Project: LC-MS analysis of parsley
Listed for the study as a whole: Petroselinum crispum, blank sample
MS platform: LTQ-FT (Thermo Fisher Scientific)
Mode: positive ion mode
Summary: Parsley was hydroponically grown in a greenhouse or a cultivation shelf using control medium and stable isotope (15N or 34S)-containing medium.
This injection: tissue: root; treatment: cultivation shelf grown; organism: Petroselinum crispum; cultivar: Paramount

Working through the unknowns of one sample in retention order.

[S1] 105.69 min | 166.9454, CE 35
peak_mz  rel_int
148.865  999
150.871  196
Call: Likely inorganic or metal-containing ion. This scan alone may not settle the call. Estimated probability 0.78. The spectrum may be mixed.

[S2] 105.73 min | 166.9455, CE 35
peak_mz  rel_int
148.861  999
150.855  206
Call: Likely inorganic or metal-containing ion. This scan alone may not settle the call. Estimated probability 0.78. The spectrum may be mixed.

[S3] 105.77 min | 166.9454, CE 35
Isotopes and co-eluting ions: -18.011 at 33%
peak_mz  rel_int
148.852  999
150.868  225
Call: Likely inorganic or metal-containing ion. This scan alone may not settle the call. Estimated probability 0.78.
